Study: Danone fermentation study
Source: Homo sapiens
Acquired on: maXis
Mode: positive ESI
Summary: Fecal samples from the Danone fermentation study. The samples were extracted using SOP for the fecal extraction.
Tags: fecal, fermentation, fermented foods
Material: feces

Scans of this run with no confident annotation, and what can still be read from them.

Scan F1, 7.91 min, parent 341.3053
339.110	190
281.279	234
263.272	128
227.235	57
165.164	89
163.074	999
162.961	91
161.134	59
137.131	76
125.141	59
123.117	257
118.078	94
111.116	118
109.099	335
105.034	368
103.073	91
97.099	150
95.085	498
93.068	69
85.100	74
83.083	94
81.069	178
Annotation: Tentative composition C21H41O3+.

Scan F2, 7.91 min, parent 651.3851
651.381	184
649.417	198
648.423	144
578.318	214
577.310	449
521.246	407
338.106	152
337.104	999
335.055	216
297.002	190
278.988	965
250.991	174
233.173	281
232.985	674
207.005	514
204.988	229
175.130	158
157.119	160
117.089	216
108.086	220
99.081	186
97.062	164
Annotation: Tentative composition C39H55O8+. A better scan would help confirm this. Much of the strong signal is not assigned to this ion.

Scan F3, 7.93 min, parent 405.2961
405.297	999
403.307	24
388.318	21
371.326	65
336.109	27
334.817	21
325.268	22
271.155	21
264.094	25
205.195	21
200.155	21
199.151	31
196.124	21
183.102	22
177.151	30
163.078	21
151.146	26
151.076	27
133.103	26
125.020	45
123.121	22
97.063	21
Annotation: The ion is C23H42NaO4+. This ion alone may not settle the call.

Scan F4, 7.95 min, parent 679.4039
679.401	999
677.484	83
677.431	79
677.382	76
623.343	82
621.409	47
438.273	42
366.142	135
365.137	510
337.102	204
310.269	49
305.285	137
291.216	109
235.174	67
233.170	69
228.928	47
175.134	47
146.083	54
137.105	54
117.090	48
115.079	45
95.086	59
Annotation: Tentative composition C37H59O11+. A better scan would help confirm this. (p = 0.78).
Assigned peaks: 679.401: C37H59O11+ precursor; 623.343: C33H51O11+ (C4H8 lost); 365.137: C22H21O5+; 305.285: C21H37O+; 291.216: C15H31O5+; 117.090: C6H13O2+; 95.086: C7H11+

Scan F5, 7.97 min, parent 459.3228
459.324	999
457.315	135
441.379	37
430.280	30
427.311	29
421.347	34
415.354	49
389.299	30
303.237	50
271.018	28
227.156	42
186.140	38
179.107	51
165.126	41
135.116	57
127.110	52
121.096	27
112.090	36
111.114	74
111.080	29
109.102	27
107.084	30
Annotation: Tentative composition C30H44NaO2+. This ion alone may not settle the call.

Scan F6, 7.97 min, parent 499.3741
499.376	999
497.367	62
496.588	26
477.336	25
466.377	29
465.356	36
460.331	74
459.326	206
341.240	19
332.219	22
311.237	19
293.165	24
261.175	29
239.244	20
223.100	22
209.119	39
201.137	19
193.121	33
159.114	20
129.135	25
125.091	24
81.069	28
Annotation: Tentative composition C30H52NaO4+. A better scan would help confirm this.

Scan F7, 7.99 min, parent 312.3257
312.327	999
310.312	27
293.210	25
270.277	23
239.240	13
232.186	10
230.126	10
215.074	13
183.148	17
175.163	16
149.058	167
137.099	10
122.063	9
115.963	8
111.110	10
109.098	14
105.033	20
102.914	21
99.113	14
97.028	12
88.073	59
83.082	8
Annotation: Tentative composition C20H42NO+.

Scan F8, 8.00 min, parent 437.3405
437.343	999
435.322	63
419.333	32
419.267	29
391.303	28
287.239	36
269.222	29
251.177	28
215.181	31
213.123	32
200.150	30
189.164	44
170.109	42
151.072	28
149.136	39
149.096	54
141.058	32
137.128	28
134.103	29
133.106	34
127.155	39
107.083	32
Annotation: Tentative composition C30H45O2+. A better scan would help confirm this.

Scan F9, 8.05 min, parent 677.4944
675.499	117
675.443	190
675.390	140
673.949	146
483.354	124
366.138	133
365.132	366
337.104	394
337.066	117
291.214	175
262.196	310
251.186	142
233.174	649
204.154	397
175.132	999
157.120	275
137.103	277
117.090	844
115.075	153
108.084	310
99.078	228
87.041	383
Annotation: Tentative composition C40H69O8+. A better scan would help confirm this.

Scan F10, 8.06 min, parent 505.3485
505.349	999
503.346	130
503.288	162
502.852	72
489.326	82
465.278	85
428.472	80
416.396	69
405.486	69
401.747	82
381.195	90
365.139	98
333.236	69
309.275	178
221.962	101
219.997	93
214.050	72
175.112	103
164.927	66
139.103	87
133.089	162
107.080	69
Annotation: Tentative composition C28H50NaO6+. A better scan would help confirm this.

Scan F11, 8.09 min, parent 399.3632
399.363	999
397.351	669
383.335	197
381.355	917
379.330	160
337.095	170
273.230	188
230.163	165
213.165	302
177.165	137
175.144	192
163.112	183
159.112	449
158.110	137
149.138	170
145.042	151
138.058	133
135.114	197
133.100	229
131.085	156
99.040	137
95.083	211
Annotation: The ion is C28H47O+. A better scan would help confirm this. Much of the strong signal is not assigned to this ion.

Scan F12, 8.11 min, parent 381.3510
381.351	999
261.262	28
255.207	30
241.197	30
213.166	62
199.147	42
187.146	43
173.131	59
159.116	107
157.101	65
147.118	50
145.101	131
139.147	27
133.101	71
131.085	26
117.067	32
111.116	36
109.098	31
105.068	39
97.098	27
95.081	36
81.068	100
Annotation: Tentative composition C28H45+. A better scan would help confirm this.

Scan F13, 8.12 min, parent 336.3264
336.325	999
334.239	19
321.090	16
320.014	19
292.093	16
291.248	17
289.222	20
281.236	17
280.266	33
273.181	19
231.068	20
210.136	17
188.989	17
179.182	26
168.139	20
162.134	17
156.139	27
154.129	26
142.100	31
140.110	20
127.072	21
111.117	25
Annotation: Tentative composition C22H42NO+. A better scan would help confirm this.

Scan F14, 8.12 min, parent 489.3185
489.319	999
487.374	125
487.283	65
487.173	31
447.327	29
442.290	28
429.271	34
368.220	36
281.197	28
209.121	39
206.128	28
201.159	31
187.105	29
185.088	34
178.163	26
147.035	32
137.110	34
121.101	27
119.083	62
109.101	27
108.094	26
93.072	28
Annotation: Tentative composition C27H46NaO6+.

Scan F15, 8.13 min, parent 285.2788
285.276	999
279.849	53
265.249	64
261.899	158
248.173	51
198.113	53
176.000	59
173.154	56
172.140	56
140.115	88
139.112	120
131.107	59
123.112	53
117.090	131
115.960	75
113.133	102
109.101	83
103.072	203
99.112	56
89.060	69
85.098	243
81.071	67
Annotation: Fragments with one fitting formula: 173.154 C10H21O2+, 131.107 C7H15O2+, 113.133 C8H17+, 89.060 C4H9O2+. No confident formula. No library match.
